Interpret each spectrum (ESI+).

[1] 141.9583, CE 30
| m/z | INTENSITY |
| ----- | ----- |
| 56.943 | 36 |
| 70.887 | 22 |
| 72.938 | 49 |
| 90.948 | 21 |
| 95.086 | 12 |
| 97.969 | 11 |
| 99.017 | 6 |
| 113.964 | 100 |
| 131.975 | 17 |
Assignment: Reads as inorganic or metal-containing ion. (p = 0.80). Observed at 9.1 min.

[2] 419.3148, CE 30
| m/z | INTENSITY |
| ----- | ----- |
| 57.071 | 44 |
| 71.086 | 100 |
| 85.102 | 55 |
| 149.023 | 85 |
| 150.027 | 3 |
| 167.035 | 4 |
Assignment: By mass alone: 85.102 C6H13+, 71.086 C5H11+. Observed at 9.1 min.

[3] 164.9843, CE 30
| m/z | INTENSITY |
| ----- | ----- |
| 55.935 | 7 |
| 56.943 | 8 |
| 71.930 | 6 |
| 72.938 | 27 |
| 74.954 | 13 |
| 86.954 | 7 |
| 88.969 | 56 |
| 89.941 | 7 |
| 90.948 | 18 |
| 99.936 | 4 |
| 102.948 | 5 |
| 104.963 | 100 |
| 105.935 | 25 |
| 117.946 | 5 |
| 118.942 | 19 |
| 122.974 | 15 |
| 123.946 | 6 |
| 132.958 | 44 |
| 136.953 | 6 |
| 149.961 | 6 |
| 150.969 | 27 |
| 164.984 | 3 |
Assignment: Reads as inorganic or metal-containing ion. (p = 0.80). Observed at 9.1 min.

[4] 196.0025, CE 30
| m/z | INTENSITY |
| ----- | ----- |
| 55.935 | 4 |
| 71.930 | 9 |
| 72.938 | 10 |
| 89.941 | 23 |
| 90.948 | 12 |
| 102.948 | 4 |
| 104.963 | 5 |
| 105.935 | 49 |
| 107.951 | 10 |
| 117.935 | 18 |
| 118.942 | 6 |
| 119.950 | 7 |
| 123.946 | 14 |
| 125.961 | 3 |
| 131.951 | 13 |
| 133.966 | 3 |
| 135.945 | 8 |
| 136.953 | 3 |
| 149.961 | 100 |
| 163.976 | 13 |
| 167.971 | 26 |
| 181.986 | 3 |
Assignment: Reads as inorganic or metal-containing ion. (p = 0.80). Observed at 9.1 min.

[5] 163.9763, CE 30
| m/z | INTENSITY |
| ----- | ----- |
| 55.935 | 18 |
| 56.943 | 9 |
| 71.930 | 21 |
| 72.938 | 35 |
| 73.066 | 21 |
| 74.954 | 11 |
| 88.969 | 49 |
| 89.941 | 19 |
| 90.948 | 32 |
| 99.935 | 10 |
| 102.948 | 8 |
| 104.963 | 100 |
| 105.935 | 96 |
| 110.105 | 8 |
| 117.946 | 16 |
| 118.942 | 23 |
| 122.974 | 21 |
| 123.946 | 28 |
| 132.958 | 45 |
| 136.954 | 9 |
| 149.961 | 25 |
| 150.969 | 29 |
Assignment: Reads as inorganic or metal-containing ion. (p = 0.80). Observed at 9.2 min.

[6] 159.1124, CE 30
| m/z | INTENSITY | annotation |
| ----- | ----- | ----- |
| 70.029 | 3 |  |
| 72.045 | 100 | C3H6NO+ (loss of C4H9NO) |
| 72.938 | 6 |  |
| 84.961 | 4 |  |
| 114.055 | 47 | C5H8NO2+ (loss of C2H7N) |
| 127.979 | 3 |  |
| 159.112 | 29 | C7H15N2O2+ precursor |
Assignment: Tentatively N,N-dimethylmorpholine-4-carboxamide, CN(C)C(=O)N1CCOCC1 (C7H14N2O2, [M+H]+). (p = 0.55). Observed at 9.2 min.
Ranked candidates for C7H14N2O2 [M+H]+: N,N-dimethylmorpholine-4-carboxamide, CN(C)C(=O)N1CCOCC1 55% | not listed 45%

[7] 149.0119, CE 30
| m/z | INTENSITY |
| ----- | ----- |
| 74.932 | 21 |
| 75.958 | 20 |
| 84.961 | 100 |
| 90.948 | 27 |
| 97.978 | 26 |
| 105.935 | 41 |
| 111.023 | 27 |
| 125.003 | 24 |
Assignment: Reads as inorganic or metal-containing ion. (p = 0.80). Observed at 9.2 min.

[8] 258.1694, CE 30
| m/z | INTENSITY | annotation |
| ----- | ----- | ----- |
| 70.021 | 30 |  |
| 73.040 | 18 |  |
| 81.071 | 30 | C6H9+ (loss of C7H15NO4) |
| 94.066 | 28 |  |
| 95.086 | 37 | C7H11+ (loss of C6H13NO4) |
| 109.101 | 24 | C8H13+ (loss of C5H11NO4) |
| 110.061 | 34 |  |
| 111.081 | 39 | C7H11O+ (loss of C6H13NO3) |
| 113.060 | 62 | C6H9O2+ (loss of C7H15NO2) |
| 122.060 | 29 |  |
| 123.080 | 23 | C8H11O+ (loss of C5H13NO3) |
| 135.116 | 21 |  |
| 151.149 | 21 | C11H19+ (loss of C2H5NO4) |
| 159.118 | 41 | C12H15+ (loss of CH9NO4) |
| 177.127 | 100 |  |
| 181.087 | 17 | C10H13O3+ (loss of C3H11NO) |
| 194.154 | 27 | C12H20NO+ (loss of CH2O2 + H2O) |
| 195.138 | 65 | C12H19O2+ (loss of CH5NO2) |
| 205.123 | 23 | C13H17O2+ (loss of 2 H2O + NH3) |
| 223.133 | 46 | C13H19O3+ (loss of H2O + NH3) |
| 229.930 | 18 |  |
| 241.144 | 17 | C13H21O4+ (loss of NH3) |
Assignment: The ion is C13H24NO4+. (p = 0.93). Observed at 9.2 min.

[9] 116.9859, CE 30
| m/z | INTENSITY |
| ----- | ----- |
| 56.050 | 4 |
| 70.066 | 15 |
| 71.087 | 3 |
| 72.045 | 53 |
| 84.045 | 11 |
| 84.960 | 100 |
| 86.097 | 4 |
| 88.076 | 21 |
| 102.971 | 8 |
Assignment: Mass differences fit CH4O to 84.960. Observed at 9.2 min.

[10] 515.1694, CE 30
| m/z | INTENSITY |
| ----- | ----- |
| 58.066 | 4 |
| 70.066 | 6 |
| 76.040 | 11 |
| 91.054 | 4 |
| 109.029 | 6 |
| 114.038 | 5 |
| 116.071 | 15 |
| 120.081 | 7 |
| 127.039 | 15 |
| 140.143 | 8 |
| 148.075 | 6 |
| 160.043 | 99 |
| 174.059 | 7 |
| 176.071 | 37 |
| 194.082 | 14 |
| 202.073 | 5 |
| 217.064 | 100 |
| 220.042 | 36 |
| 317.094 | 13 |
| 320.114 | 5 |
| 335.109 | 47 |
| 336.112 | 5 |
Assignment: Mass differences fit C6H12O6 to 335.109. By mass alone: 127.039 C6H7O3+, 120.081 C8H10N+, 116.071 C5H10NO2+, 109.029 C6H5O2+, 76.040 C2H6NO2+, 70.066 C4H8N+. Observed at 9.2 min.

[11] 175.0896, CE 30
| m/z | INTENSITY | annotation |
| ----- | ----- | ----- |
| 72.938 | 4 |  |
| 88.022 | 100 | C3H6NS+ (loss of C4H9NO) |
| 98.960 | 3 |  |
| 113.964 | 5 |  |
| 114.957 | 13 |  |
| 115.964 | 8 |  |
| 116.972 | 7 |  |
| 117.980 | 12 |  |
| 130.033 | 87 | C5H8NOS+ (loss of C2H7N) |
| 132.967 | 8 |  |
| 161.009 | 7 |  |
| 161.969 | 4 |  |
| 175.089 | 13 | C7H15N2OS+ precursor |
Assignment: Ion C7H15N2OS+, likely [M+H]+ of C7H14N2OS; structure open. (p = 0.89). Observed at 9.2 min.
Ranked candidates for C7H14N2OS [M+H]+: N,N-dimethylmorpholine-4-carbothioamide, CN(C)C(=S)N1CCOCC1 37% | not listed 63%

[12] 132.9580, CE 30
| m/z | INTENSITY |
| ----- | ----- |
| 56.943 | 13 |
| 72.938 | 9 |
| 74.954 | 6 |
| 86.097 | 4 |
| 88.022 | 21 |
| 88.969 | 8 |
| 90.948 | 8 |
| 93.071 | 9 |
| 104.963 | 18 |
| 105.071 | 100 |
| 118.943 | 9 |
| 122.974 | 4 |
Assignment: Not annotated. The spectrum may be mixed. Observed at 9.2 min.

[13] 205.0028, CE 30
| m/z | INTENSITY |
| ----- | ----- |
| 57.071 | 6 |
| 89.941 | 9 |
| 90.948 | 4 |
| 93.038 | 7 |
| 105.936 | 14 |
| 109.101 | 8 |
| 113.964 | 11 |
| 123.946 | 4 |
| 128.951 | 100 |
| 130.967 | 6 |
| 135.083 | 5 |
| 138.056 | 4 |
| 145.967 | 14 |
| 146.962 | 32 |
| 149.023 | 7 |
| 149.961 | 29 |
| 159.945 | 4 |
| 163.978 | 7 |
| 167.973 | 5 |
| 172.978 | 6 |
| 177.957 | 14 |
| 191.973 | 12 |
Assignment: Reads as inorganic or metal-containing ion. (p = 0.80). Observed at 9.2 min.

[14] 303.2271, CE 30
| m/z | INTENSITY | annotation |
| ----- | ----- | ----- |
| 57.071 | 25 | C4H9+ |
| 71.086 | 16 | C5H11+ |
| 75.045 | 18 | C3H7O2+ |
| 83.087 | 16 |  |
| 88.076 | 29 | C4H10NO+ |
| 109.066 | 23 | C7H9O+ (loss of C8H22N2O3) |
| 111.117 | 35 | C8H15+ (loss of C7H16N2O4) |
| 113.060 | 20 | C6H9O2+ (loss of C9H22N2O2) |
| 123.080 | 18 | C8H11O+ (loss of C7H20N2O3) |
| 134.942 | 18 |  |
| 139.076 | 29 | C8H11O2+ (loss of C7H20N2O2) |
| 171.101 | 18 |  |
| 177.127 | 95 |  |
| 179.143 | 61 |  |
| 194.154 | 100 | C12H20NO+ (loss of C3H11NO3) |
| 195.138 | 58 | C12H19O2+ (loss of C3H12N2O2) |
| 196.171 | 37 | C12H22NO+ (loss of C3H9NO3) |
| 205.123 | 37 |  |
| 222.150 | 24 | C13H20NO2+ (loss of C2H11NO2) |
| 223.133 | 59 |  |
| 240.159 | 25 |  |
| 241.144 | 24 |  |
Assignment: Best ion formula, uncertain: C15H31N2O4+. Another ion of the same compound would help confirm this. (p = 0.74). Observed at 9.2 min.

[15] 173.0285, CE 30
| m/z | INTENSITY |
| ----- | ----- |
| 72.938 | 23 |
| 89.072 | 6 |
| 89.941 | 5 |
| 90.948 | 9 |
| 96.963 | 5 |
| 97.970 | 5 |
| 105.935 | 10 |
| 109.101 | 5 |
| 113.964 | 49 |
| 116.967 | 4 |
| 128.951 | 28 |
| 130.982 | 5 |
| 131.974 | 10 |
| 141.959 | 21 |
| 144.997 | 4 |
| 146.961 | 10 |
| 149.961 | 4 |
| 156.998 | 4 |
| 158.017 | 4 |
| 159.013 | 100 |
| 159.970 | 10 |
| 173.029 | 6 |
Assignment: Reads as inorganic or metal-containing ion. (p = 0.80). Observed at 9.2 min.

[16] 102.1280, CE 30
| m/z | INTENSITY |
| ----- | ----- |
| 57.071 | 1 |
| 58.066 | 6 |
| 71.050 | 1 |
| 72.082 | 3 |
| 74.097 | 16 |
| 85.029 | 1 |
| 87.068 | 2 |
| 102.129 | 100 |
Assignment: Mass differences fit C2H4 to 74.097. By mass alone: 74.097 C4H12N+. Observed at 9.2 min.

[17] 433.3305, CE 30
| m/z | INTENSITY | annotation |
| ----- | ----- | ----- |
| 57.071 | 65 | C4H9+ |
| 71.086 | 100 | C5H11+ |
| 79.892 | 6 |  |
| 85.102 | 84 | C6H13+ |
| 89.061 | 14 |  |
| 133.087 | 7 |  |
| 149.023 | 75 | C8H5O3+ |
| 195.102 | 7 | C11H15O3+ |
Assignment: Ion C27H45O4+, likely [M+H]+ of C27H44O4; structure open. Class: Benzene and substituted derivatives. (p = 0.92). Observed at 9.2 min.
Ranked candidates for C27H44O4 [M+H]+: CC(C)CCCCCCCOC(=O)c1ccccc1C(=O)OCCCCCCC(C)C 14% | 2-O-decyl 1-O-nonyl benzene-1,2-dicarboxylate, CCCCCCCCCCOC(=O)c1ccccc1C(=O)OCCCCCCCCC 9% | not listed 77%

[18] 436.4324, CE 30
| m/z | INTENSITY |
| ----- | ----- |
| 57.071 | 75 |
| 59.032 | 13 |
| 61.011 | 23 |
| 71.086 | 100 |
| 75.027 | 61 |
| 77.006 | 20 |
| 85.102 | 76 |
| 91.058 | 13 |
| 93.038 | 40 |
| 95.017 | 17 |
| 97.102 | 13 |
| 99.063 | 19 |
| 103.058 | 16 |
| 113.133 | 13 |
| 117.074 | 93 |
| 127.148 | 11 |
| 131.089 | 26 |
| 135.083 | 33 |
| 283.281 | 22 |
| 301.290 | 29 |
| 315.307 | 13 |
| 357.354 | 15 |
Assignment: By mass alone: 113.133 C8H17+, 97.102 C7H13+, 85.102 C6H13+, 71.086 C5H11+. Observed at 9.2 min.

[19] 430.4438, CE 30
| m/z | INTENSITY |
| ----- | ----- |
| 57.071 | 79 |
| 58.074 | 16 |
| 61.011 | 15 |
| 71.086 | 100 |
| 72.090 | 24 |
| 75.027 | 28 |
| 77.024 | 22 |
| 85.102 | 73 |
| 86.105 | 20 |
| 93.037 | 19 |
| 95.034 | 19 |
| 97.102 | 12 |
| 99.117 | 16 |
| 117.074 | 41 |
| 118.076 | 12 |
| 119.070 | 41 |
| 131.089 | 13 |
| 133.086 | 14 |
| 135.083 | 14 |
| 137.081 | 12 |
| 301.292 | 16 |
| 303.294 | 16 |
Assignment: By mass alone: 133.086 C6H13O3+, 119.070 C5H11O3+, 99.117 C7H15+, 97.102 C7H13+, 85.102 C6H13+, 77.024 C2H5O3+, 71.086 C5H11+. Observed at 9.2 min.

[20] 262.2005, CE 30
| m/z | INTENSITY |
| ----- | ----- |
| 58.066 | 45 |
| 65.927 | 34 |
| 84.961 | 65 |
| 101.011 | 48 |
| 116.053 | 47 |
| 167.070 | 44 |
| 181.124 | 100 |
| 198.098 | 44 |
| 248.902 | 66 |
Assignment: Best ion formula, uncertain: C13H28NO4+. Observed at 9.2 min.

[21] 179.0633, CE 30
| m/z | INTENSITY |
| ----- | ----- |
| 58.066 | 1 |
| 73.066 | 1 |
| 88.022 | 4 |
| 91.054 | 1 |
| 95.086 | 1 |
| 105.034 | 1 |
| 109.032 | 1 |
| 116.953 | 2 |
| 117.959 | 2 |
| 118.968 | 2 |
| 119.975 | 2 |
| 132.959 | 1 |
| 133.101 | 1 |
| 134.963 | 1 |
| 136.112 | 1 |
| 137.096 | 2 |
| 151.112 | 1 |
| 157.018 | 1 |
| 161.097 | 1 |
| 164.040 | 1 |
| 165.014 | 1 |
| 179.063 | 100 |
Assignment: Reads as inorganic or metal-containing ion. This scan alone may not settle the call. (p = 0.78). Observed at 9.3 min.

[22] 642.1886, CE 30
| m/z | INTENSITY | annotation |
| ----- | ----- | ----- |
| 70.066 | 8 | C4H8N+ |
| 76.022 | 23 | C2H6NS+ |
| 91.054 | 6 | C7H7+ |
| 116.071 | 18 | C5H10NO2+ |
| 160.043 | 32 | C6H10NO2S+ |
| 162.022 | 30 |  |
| 176.072 | 17 | C10H10NO2+ |
| 179.049 | 76 |  |
| 217.064 | 100 |  |
| 218.058 | 33 | C12H10O4+• |
| 220.042 | 42 |  |
| 233.059 | 45 |  |
| 245.058 | 6 |  |
| 290.095 | 12 |  |
| 291.063 | 6 |  |
| 308.089 | 18 |  |
| 317.095 | 11 | C7H17N4O10+ |
| 318.092 | 7 |  |
| 335.108 | 26 |  |
| 336.100 | 57 |  |
| 337.107 | 6 |  |
| 408.120 | 9 | C13H22N5O8S+ |
Assignment: Ion C26H36N5O10S2+, likely [M+H]+ of C26H35N5O10S2; structure open. (p = 0.77). Observed at 9.3 min.

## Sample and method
Species: Homo sapiens
Instrument: Agilent 6545 QTOF
Extract: 80% methanol
Strain: MDA-MB-231
Material: breast cancer cells
Genotype: control (empty vector)
Sample: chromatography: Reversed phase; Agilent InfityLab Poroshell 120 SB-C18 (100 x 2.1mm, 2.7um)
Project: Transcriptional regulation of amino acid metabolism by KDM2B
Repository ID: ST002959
